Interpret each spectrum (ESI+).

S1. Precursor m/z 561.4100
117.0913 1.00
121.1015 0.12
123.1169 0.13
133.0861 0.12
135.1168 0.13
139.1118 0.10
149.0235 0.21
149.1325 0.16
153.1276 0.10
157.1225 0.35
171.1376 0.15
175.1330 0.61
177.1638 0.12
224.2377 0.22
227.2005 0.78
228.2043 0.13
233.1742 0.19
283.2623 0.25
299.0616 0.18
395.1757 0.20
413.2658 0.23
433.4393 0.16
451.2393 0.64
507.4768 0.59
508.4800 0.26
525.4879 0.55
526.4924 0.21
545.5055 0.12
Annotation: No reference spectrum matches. No confident formula. By mass alone: 123.1169 C9H15+, 121.1015 C9H13+, 117.0913 C6H13O2+. Observed at 2975 s.

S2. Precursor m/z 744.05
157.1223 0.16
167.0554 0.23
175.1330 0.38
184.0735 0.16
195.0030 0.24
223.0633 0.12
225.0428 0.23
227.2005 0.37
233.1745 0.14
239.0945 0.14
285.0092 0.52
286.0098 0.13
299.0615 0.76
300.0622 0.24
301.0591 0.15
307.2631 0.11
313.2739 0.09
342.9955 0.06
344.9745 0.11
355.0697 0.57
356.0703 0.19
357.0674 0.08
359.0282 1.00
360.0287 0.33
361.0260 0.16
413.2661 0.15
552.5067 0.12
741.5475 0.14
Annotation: Reads as siloxane background ion. Estimated probability 0.95. Observed at 2975 s.

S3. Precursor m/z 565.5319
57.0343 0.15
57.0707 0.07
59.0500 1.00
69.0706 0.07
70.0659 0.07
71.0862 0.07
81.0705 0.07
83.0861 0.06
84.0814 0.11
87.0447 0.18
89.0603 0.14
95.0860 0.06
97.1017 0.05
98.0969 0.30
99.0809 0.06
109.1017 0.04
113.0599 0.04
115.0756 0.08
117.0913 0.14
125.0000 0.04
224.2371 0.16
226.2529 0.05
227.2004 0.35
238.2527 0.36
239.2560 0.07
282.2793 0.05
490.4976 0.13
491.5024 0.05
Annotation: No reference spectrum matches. No confident formula. By mass alone: 117.0913 C6H13O2+, 115.0756 C6H11O2+, 98.0969 C6H12N+, 89.0603 C4H9O2+, 87.0447 C4H7O2+, 84.0814 C5H10N+, 59.0500 C3H7O+, 57.0343 C3H5O+. Observed at 2976 s.

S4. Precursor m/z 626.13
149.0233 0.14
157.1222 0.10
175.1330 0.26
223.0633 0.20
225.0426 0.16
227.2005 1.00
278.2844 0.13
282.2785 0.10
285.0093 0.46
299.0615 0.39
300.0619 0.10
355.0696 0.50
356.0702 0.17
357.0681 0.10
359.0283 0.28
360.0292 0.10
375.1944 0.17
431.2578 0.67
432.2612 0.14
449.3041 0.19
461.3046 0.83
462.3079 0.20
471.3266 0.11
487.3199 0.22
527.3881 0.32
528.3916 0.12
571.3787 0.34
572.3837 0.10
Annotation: Reads as siloxane background ion. A better scan would help confirm this. Estimated probability 0.93. Observed at 2977 s.

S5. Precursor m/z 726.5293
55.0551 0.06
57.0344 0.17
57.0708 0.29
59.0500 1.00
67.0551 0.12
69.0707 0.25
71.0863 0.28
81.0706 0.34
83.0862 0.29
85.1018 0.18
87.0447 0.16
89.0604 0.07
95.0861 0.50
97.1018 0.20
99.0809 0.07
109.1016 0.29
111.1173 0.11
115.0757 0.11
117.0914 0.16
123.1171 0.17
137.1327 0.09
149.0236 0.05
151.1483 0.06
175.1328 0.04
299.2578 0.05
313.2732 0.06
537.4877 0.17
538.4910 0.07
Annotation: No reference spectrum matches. No confident formula. By mass alone: 109.1016 C8H13+, 95.0861 C7H11+, 83.0862 C6H11+, 81.0706 C6H9+, 71.0863 C5H11+, 69.0707 C5H9+, 59.0500 C3H7O+, 57.0708 C4H9+. Observed at 2978 s.

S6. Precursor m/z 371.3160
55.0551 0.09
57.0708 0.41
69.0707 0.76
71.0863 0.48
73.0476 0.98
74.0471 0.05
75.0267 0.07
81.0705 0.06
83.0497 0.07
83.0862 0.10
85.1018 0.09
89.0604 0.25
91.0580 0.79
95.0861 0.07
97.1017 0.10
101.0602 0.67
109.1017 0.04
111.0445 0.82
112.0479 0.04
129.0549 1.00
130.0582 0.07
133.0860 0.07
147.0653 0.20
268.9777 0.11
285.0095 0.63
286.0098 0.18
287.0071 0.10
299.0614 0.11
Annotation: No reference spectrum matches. No confident formula. By mass alone: 129.0549 C6H9O3+, 111.0445 C6H7O2+, 101.0602 C5H9O2+, 89.0604 C4H9O2+, 83.0862 C6H11+, 71.0863 C5H11+, 69.0707 C5H9+, 57.0708 C4H9+. Possible markers: 89.0604 (polyethylene glycol unit). Observed at 2978 s.

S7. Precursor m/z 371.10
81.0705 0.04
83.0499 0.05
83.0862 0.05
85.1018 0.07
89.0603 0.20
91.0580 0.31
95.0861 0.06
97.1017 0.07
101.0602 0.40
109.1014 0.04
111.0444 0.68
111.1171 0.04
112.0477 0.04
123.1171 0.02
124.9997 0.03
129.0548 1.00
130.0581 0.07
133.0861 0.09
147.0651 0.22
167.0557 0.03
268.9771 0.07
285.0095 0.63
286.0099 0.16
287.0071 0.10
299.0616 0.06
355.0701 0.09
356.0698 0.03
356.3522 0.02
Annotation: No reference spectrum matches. No confident formula. By mass alone: 111.0444 C6H7O2+, 101.0602 C5H9O2+, 97.1017 C7H13+, 95.0861 C7H11+, 89.0603 C4H9O2+, 85.1018 C6H13+. Possible markers: 89.0603 (polyethylene glycol unit). Observed at 2979 s.

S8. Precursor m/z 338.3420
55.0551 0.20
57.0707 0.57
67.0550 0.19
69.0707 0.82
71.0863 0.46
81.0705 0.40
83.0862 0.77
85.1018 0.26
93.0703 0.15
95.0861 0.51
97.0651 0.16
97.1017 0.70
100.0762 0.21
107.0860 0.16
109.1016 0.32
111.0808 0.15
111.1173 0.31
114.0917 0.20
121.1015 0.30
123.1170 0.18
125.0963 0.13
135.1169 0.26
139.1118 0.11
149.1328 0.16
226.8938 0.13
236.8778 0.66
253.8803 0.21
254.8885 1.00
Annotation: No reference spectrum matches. No confident formula. By mass alone: 109.1016 C8H13+, 97.1017 C7H13+, 95.0861 C7H11+, 83.0862 C6H11+, 81.0705 C6H9+, 71.0863 C5H11+, 69.0707 C5H9+, 57.0707 C4H9+. Observed at 2979 s.

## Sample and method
Organism: Theonella swinhoei
Acquired on: Q Exactive
Preparation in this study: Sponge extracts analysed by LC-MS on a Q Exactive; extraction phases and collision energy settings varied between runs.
Dataset: Theonella swinhoei (white chemotype)
MassIVE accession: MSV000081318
